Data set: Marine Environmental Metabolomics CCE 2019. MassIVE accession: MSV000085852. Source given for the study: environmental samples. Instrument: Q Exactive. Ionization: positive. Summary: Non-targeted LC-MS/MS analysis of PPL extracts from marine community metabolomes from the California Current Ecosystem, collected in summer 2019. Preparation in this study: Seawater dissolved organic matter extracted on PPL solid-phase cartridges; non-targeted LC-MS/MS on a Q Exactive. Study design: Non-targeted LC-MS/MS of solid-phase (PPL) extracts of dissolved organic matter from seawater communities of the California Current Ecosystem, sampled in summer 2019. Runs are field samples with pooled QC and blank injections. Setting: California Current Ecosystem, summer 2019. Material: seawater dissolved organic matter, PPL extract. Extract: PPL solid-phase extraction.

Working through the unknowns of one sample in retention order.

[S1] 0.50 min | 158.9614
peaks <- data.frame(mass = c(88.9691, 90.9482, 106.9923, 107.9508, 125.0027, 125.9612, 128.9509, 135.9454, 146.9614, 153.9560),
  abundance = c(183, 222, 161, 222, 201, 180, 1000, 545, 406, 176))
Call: Likely inorganic or metal-containing ion.

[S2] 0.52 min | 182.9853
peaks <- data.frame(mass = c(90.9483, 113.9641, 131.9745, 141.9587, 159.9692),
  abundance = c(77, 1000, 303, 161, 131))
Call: Likely inorganic or metal-containing ion.

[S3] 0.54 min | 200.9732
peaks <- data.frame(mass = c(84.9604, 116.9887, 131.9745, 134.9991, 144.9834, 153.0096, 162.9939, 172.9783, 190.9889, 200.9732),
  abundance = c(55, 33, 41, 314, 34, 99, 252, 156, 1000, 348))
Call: Probably not a sample metabolite as such: calcium adduct ion, CaC8H3NO3+.

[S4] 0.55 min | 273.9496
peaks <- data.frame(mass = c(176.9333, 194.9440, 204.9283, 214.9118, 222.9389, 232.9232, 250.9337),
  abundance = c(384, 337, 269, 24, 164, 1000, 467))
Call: Likely inorganic or metal-containing ion.

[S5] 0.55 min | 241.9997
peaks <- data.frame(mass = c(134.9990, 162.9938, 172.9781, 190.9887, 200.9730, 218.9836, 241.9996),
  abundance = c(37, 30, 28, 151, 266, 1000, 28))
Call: Likely inorganic or metal-containing ion.

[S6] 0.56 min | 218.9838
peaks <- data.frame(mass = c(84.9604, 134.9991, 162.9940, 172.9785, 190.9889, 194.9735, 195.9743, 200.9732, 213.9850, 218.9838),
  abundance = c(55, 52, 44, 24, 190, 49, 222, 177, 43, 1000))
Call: Likely inorganic or metal-containing ion.

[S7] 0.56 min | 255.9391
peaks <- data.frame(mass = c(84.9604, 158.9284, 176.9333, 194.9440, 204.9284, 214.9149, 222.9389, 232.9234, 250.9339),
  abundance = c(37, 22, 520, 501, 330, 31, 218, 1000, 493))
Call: Likely inorganic or metal-containing ion.

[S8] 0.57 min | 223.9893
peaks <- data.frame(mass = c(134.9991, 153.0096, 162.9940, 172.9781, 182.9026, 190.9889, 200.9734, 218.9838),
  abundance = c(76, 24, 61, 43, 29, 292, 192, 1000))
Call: Likely metal adduct ion.

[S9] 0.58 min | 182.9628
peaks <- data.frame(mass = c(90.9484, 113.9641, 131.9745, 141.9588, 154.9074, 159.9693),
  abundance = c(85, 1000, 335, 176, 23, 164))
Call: Likely inorganic or metal-containing ion.

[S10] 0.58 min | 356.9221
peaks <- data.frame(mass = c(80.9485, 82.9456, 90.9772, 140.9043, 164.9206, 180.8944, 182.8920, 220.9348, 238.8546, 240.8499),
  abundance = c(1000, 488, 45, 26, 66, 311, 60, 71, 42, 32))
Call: Likely inorganic or metal-containing ion.

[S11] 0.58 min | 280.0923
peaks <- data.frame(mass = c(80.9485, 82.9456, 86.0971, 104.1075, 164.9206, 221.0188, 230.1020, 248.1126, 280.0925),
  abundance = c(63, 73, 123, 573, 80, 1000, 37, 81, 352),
  assignment = c(NA, NA, "C5H12N+", "C5H14NO+", NA, "C5H11NaO6P+", NA, NA, "C8H20NNaO6P+ precursor"))
Call: Tentatively Glycero-3-phosphocholine, C[N+](C)(C)CCOP(=O)([O-])OCC(O)CO (C8H20NO6P, [M+Na]+). Class: Glycerophospholipids.
Ranked candidates for C8H20NO6P [M+Na]+: Glycero-3-phosphocholine, C[N+](C)(C)CCOP(=O)([O-])OCC(O)CO (0.63) | beta-glycerylphosphocholine, C[N+](C)(C)CCOP(=O)([O-])OC(CO)CO (0.04) | not listed (0.33)

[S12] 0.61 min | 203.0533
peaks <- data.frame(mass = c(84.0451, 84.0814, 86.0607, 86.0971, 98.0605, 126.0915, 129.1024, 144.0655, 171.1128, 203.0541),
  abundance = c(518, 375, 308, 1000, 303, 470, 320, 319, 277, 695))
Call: Fragments with one fitting formula: 98.0605 C5H8NO+, 84.0451 C4H6NO+. No confident formula. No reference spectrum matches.

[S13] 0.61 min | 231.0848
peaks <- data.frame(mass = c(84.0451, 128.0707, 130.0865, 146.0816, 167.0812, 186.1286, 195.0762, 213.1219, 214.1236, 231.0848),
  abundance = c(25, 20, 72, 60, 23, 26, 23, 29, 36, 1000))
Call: Fragments with one fitting formula: 84.0451 C4H6NO+. No confident formula. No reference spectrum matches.

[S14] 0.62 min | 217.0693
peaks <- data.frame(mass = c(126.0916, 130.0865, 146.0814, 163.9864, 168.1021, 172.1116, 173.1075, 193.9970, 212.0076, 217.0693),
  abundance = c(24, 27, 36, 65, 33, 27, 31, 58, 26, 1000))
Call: No confident formula. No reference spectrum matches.

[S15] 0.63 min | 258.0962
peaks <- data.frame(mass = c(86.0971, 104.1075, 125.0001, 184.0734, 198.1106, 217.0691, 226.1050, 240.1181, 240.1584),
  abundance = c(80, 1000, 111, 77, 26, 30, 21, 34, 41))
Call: Fragments with one fitting formula: 104.1075 C5H14NO+, 86.0971 C5H12N+. No confident formula. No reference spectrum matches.
